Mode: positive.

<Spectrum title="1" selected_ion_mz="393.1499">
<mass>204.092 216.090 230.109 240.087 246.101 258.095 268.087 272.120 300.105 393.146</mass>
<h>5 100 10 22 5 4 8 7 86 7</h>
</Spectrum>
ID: [M+H]+ of C16H20N6O6; best candidate, uncertain: COC(=O)NC(C(=O)OC)C(O)Cc1c(C)nc2n(C)c3nc[nH]c3c(=O)n12. This scan alone may not settle the call. (p = 0.61). Observed at 97 s.
Candidates for C16H20N6O6 [M+H]+, with the chance of each: 0.61 COC(=O)NC(C(=O)OC)C(O)Cc1c(C)nc2n(C)c3nc[nH]c3c(=O)n12; 0.39 not listed

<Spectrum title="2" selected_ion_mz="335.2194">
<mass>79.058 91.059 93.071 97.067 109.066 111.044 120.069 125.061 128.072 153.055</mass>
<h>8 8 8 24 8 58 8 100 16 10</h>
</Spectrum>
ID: Best ion formula, uncertain: C20H31O4+. This scan alone may not settle the call. (p = 0.84). Observed at 98 s.
Candidates for C20H30O4 [M+H]+, with the chance of each: 0.10 CC(C)C1(O)C=C2C(=O)CC3C(C)(C(=O)O)CCCC3(C)C2CC1; 0.90 not listed
Peak assignments: m/z 93.071 C7H9+; m/z 109.066 C7H9O+; m/z 111.044 C6H7O2+; m/z 125.061 C7H9O2+; m/z 153.055 C8H9O3+

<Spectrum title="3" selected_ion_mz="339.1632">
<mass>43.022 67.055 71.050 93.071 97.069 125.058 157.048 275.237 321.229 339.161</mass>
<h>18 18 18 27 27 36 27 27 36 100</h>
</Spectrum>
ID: By mass alone: 93.071 C7H9+, 67.055 C5H7+. Observed at 98 s.

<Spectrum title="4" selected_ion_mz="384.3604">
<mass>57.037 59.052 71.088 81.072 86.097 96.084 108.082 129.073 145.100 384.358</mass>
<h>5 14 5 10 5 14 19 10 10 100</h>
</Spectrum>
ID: By mass alone: 108.082 C7H10N+, 86.097 C5H12N+, 81.072 C6H9+, 71.088 C5H11+. Possible markers: 86.097 (leucine or isoleucine immonium). Observed at 98 s.

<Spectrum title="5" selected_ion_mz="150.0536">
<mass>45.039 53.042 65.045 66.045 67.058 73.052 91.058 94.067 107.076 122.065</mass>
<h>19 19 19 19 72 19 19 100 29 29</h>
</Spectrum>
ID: Best ion formula, uncertain: C8H8NO2+. Much of the strong signal is not assigned to this ion. Observed at 98 s.

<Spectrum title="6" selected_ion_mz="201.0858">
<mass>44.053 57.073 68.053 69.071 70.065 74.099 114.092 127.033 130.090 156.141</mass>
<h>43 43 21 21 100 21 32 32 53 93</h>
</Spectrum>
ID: Best ion formula, uncertain: C8H13N2O4+. The call may need more than this one scan. Much of the strong signal is not assigned to this ion. Observed at 98 s.

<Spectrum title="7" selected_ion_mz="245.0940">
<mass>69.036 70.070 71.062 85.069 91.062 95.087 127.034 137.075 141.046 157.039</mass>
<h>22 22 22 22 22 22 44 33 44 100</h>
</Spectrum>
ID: By mass alone: 95.087 C7H11+, 71.062 C3H7N2+. Observed at 98 s.

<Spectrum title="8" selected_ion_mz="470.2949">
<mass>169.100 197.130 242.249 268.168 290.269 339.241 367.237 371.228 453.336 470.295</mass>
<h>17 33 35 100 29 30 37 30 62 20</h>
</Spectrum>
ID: Best ion formula, uncertain: C22H40N5O6+. (p = 0.51). Observed at 98 s.
Peak assignments: m/z 169.100 C8H13N2O2+; m/z 197.130 C10H17N2O2+; m/z 242.249 C15H32NO+; m/z 268.168 C13H22N3O3+; m/z 290.269 C16H36NO3+; m/z 339.241 C17H31N4O3+; m/z 367.237 C18H31N4O4+

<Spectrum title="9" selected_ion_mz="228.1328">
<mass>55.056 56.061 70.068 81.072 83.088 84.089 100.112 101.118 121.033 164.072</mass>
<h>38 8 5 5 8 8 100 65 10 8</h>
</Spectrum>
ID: By mass alone: 100.112 C6H14N+, 55.056 C4H7+. Observed at 99 s.

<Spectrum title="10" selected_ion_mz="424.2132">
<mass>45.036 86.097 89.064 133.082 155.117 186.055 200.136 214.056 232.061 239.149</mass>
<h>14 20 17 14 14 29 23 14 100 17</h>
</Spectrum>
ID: By mass alone: 86.097 C5H12N+. Possible markers: 86.097 (leucine or isoleucine immonium). Observed at 99 s.

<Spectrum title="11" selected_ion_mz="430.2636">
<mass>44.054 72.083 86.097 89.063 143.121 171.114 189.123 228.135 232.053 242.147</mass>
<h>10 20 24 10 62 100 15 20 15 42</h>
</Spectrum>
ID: Best ion formula, uncertain: C19H36N5O6+. The call may need more than this one scan. (p = 0.81). Observed at 99 s.
Peak assignments: m/z 72.083 C4H10N+; m/z 86.097 C5H12N+; m/z 171.114 C8H15N2O2+; m/z 228.135 C10H18N3O3+; m/z 242.147 C6H20N5O5+

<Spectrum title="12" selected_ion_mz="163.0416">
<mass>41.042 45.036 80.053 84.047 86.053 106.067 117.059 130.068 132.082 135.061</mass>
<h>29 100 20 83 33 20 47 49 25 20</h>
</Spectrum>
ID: Composition C6H11O3S+; not identified further. Another ion of the same compound would help confirm this. Much of the strong signal is not assigned to this ion. Observed at 100 s.

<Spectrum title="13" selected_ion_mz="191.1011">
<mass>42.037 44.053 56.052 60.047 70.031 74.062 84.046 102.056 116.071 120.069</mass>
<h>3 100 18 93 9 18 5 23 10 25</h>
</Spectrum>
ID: Ion C7H15N2O4+, likely [M+H]+ of C7H14N2O4; structure open. Much of the strong signal is not assigned to this ion. Observed at 100 s.

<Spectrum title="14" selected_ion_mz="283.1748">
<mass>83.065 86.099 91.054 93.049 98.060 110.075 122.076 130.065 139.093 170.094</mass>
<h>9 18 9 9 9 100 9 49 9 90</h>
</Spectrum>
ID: Ion C13H23N4O3+, likely [M+H]+ of C13H22N4O3; structure open. Likely class: Carboxylic acids and derivatives. (p = 0.77). Observed at 100 s.
Candidates for C13H22N4O3 [M+H]+, with the chance of each: 0.07 CCC(C)C(N)C(=O)NC(Cc1cnc[nH]1)C(=O)OC; 0.05 COC(=O)C(Cc1cnc[nH]1)NC(=O)C(N)CC(C)C (in silico); 0.88 not listed
Peak assignments: m/z 86.099 C5H12N+; m/z 91.054 C7H7+; m/z 98.060 C5H8NO+; m/z 130.065 C9H8N+; m/z 170.094 C7H12N3O2+

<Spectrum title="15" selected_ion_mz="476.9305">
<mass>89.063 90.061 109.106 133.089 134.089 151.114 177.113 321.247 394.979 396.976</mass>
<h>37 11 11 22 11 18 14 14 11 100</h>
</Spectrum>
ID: By mass alone: 151.114 C10H15O+. The spectrum may be mixed. Observed at 100 s.

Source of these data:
Organism: Haliotis discus hannai
Instrument: ABI Sciex 5600 TripleTOF
Study design: Juvenile Pacific abalone were acclimated at 10 °C or 30 °C for 62 days, then exposed to acute 31 °C heat stress. Hepatopancreas metabolomes were compared before and after heat exposure to study metabolic adaptation to heat.
This injection: acclimation: 30 °C for 62 days; material: hepatopancreas; treatment: 31 °C acute heat for 3 hours; method: positive ion mode, HILIC; heat exposure: group H exposure to 31°C for 3hours
Data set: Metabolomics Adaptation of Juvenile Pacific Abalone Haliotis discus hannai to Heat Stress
